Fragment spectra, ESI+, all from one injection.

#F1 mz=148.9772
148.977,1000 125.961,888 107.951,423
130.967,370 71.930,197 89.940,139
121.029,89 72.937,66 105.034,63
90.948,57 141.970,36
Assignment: Probably not a sample metabolite as such: iron adduct ion, FeC2H7NO3+. Eluted at 7.6 min.

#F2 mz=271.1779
202.108,1000 123.117,848 [C9H15+ (C3H8N4O3 lost)] 171.126,839
145.050,708 81.070,603 [C6H9+ (C6H14N4O3 lost)] 271.178,480 [precursor]
258.171,476 102.091,379 [C5H12NO+ (C7H11N3O2 lost)] 84.081,270 [C5H10N+ (C7H13N3O3 lost)]
99.044,228 [C5H7O2+ (C7H16N4O lost)] 140.144,198 [C9H18N+ (C3H5N3O3 lost)] 101.024,140 [C4H5O3+ (C8H18N4 lost)]
193.139,107 259.174,91 162.076,91
124.120,74 95.086,69 [C7H11+ (C5H12N4O3 lost)] 79.055,68 [C6H7+ (C6H16N4O3 lost)]
Assignment: Best ion formula, uncertain: C12H23N4O3+. This scan alone may not settle the call. Eluted at 7.6 min.

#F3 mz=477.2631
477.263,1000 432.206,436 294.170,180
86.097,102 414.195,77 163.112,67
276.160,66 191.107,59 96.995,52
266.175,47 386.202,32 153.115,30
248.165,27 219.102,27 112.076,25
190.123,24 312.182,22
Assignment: Losses from the precursor: C2H7N to 432.206. Small ions: 163.112 C11H15O+, 112.076 C6H10NO+, 86.097 C5H12N+. Eluted at 7.7 min.

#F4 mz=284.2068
239.149,1000 [C10H23O6+ (C2H7N lost)] 202.108,876 123.117,638 [C9H15+ (C3H15NO6 lost)]
145.050,622 [C6H9O4+ (C6H21NO2 lost)] 89.060,620 [C4H9O2+ (C8H21NO4 lost)] 133.086,544 [C6H13O3+ (C6H17NO3 lost)]
81.070,504 [C6H9+] 143.094,495 84.081,388
102.092,215 243.146,139 99.044,130 [C5H7O2+ (C7H23NO4 lost)]
203.111,124 184.134,100 [C10H18NO2+ (C2H12O4 lost)] 245.149,97
162.077,92 190.125,53 101.023,50 [C4H5O3+ (C8H25NO3 lost)]
Assignment: Ion formula C12H30NO6+; adduct and structure open. This scan alone may not settle the call. Eluted at 7.7 min.

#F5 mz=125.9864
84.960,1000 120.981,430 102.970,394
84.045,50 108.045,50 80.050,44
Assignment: Probably not a sample metabolite as such: calcium adduct ion, CaC3H4NO2+. Eluted at 7.8 min.

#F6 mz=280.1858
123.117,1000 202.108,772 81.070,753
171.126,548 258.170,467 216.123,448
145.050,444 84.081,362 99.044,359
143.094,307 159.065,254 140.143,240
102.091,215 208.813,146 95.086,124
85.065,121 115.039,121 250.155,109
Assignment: Small ions: 140.143 C9H18N+, 123.117 C9H15+, 95.086 C7H11+, 84.081 C5H10N+, 81.070 C6H9+. Eluted at 7.8 min.

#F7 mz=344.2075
130.086,1000 [C6H12NO2+] 344.208,237 [precursor] 123.117,217 [C9H15+]
73.029,210 [C3H5O2+] 81.070,138 [C6H9+] 84.081,93 [C5H10N+]
Assignment: Ion C17H30NO6+, likely [M+H]+ of C17H29NO6; structure open. Eluted at 7.8 min.

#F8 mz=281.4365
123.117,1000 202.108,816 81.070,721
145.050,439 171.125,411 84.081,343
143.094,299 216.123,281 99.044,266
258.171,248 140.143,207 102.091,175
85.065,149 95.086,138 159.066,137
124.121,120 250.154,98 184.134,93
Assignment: Small ions: 81.070 C6H9+. Eluted at 7.8 min.

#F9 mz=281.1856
123.117,1000 [C9H15+ (C6H10N2O3 lost)] 202.108,775 81.070,640 [C6H9+]
145.050,546 171.126,485 143.094,407
84.081,389 [C5H10N+ (C10H15NO3 lost)] 258.170,304 99.044,269 [C5H7O2+ (C10H18N2O lost)]
216.124,251 250.154,199 140.144,186 [C9H18N+ (C6H7NO3 lost)]
159.065,184 95.086,161 [C7H11+ (C8H14N2O3 lost)] 102.092,146 [C5H12NO+ (C10H13NO2 lost)]
85.065,132 [C5H9O+ (C10H16N2O2 lost)] 115.039,102 [C5H7O3+ (C10H18N2 lost)] 208.813,84
Assignment: Best ion formula, uncertain: C15H25N2O3+. This scan alone may not settle the call. Eluted at 7.8 min.

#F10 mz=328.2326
202.108,1000 123.117,835 [C9H15+] 145.050,699 [C6H9O4+ (C8H25NO3 lost)]
143.094,665 81.070,635 [C6H9+] 84.081,453
99.044,352 [C5H7O2+] 283.175,283 [C12H27O7+ (C2H7N lost)] 216.124,267
70.065,263 89.060,251 [C4H9O2+] 102.091,243
243.146,224 133.086,211 [C6H13O3+ (C8H21NO4 lost)] 159.066,184 [C7H11O4+ (C7H23NO3 lost)]
190.125,174 229.155,153 95.086,121 [C7H11+]
Assignment: Best ion formula, uncertain: C14H34NO7+. This scan alone may not settle the call. Eluted at 7.9 min.

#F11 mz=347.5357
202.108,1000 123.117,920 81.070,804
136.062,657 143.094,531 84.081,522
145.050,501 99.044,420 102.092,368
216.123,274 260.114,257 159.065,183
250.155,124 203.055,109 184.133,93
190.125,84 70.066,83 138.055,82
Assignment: Small ions: 123.117 C9H15+, 84.081 C5H10N+, 81.070 C6H9+, 70.066 C4H8N+. Eluted at 8.0 min.

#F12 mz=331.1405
86.097,1000 [C5H12N+] 211.120,809 [C9H15N4O2+ (C7H4O2 lost)] 128.082,659 [C5H10N3O+]
95.061,648 [C5H7N2+] 331.139,529 [precursor] 121.029,464 [C7H5O2+]
228.160,438 202.107,407 123.117,404 [C9H15+]
143.095,306 199.181,301 81.070,290 [C6H9+]
145.050,222 [C6H9O4+ (C10H10N4 lost)] 84.081,186 [C5H10N+] 112.087,168 [C5H10N3+]
116.107,109 [C6H14NO+] 102.091,109 [C5H12NO+] 193.139,80
Assignment: Ion C16H19N4O4+, likely [M+H]+ of C16H18N4O4; structure open. Eluted at 8.1 min.
Structure candidates for C16H18N4O4 [M+H]+, most likely first: Pseudomonine, CC1ON(CCc2cnc[nH]2)C(=O)C1NC(=O)c1ccccc1O (39%); not listed (61%)

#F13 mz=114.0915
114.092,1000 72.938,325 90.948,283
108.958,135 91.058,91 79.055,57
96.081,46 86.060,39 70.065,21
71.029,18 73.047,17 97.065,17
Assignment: Best ion formula, uncertain: C6H12NO+. Eluted at 8.1 min.

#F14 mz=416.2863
133.086,1000 [C6H13O3+] 89.060,971 [C4H9O2+] 216.124,866 [C10H18NO4+]
202.107,526 [C9H16NO4+] 371.228,517 [C16H35O9+ (C2H7N lost)] 123.117,506 [C9H15+]
145.050,395 [C6H9O4+] 84.081,317 81.070,297 [C6H9+]
159.065,291 [C7H11O4+] 177.113,152 [C8H17O4+] 102.091,110
99.044,107 [C5H7O2+] 86.097,83 115.039,71 [C5H7O3+]
108.871,63 200.040,62 [C4H10NO8+] 232.745,61
Assignment: Best ion formula, uncertain: C18H42NO9+. This scan alone may not settle the call. Eluted at 8.1 min.

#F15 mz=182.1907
182.191,1000 [precursor] 100.112,194 [C6H14N+ (C6H10 lost)] 83.086,172 [C6H11+ (C6H13N lost)]
176.981,37 113.964,18 123.081,14
136.076,14 131.974,11 154.086,9
112.967,9
Assignment: Ion formula C12H24N+; adduct and structure open. This scan alone may not settle the call. Eluted at 8.2 min.

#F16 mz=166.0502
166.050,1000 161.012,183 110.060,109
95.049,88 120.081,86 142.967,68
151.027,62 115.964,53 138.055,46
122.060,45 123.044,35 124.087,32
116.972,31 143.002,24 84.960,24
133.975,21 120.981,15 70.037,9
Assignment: Ion formula C8H8NO3+; adduct and structure open. Eluted at 8.2 min.

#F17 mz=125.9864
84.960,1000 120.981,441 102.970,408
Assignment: Probably not a sample metabolite as such: calcium adduct ion, CaC3H4NO2+. Eluted at 8.3 min.

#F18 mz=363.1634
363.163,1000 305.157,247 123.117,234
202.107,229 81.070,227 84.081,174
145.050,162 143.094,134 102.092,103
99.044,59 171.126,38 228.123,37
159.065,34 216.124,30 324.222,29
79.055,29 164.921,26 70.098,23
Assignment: Small ions: 123.117 C9H15+, 102.092 C5H12NO+, 84.081 C5H10N+, 81.070 C6H9+, 79.055 C6H7+. Eluted at 8.3 min.

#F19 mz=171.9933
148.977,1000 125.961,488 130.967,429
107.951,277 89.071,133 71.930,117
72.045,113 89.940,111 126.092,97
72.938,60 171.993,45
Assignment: Probably not a sample metabolite as such: iron adduct ion, FeC4H8N2O2+. Eluted at 8.4 min.

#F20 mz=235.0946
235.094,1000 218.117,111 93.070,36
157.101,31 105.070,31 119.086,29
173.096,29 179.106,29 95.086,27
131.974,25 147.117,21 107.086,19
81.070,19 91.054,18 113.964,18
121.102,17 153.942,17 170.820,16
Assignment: Best ion formula, uncertain: C11H16NaO4+. This ion alone may not settle the call. Eluted at 8.4 min.

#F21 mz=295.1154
295.115,1000 [precursor] 73.029,824 [C3H5O2+] 97.029,619 [C5H5O2+ (C8H15NaO4 lost)]
115.039,536 [C5H7O3+ (C8H13NaO3 lost)] 85.029,509 [C4H5O2+] 237.111,164 [C11H18NaO4+ (C2H2O2 lost)]
145.050,145 [C6H9O4+ (C7H11NaO2 lost)] 127.039,132 [C6H7O3+ (C7H13NaO3 lost)] 207.100,108 [C10H16NaO3+ (C3H4O3 lost)]
133.050,91 [C5H9O4+ (C8H11NaO2 lost)] 87.044,64 [C4H7O2+] 71.013,63 [C3H3O2+]
179.069,37 [C8H12NaO3+ (C5H8O3 lost)]
Assignment: Best ion formula, uncertain: C13H20NaO6+. This scan alone may not settle the call. Eluted at 8.6 min.

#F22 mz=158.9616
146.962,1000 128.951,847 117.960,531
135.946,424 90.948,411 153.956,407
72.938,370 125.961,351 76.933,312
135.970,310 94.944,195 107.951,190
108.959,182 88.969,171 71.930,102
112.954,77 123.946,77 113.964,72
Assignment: Likely inorganic or metal-containing ion. Eluted at 8.6 min.

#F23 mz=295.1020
73.029,1000 [C3H5O2+] 97.029,753 [C5H5O2+ (C6H14O7 lost)] 115.039,718 [C5H7O3+ (C6H12O6 lost)]
85.029,560 [C4H5O2+] 237.110,244 127.039,178 [C6H7O3+ (C5H12O6 lost)]
207.100,161 133.049,144 [C5H9O4+ (C6H10O5 lost)] 145.050,143 [C6H9O4+ (C5H10O5 lost)]
71.013,90 [C3H3O2+] 179.068,59 87.044,57 [C4H7O2+]
123.117,55 195.100,51
Assignment: Best ion formula, uncertain: C11H19O9+. Eluted at 8.6 min.
Structure candidates for C11H20O10 [M+H-H2O]+, most likely first: Vicianose, OC1COC(OCC2OC(O)C(O)C(O)C2O)C(O)C1O (30%); not listed (70%)

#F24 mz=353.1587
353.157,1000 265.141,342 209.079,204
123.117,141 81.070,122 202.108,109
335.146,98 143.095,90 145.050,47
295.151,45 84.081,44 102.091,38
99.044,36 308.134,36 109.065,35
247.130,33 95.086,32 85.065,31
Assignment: Small ions: 123.117 C9H15+, 109.065 C7H9O+, 95.086 C7H11+, 84.081 C5H10N+, 81.070 C6H9+. Eluted at 8.6 min.

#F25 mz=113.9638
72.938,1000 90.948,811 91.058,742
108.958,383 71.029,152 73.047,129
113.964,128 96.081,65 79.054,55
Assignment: Probably not a sample metabolite as such: iron adduct ion, FeC2H4NO+. Eluted at 8.6 min.

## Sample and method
Organism or sample type: Solanum lycopersicum
Acquired on: Q Exactive
Method: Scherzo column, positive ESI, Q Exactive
Extract: moist swab (50% ethanol)
Material: Surface
Data set: Tomato Endophyte Positive Mode
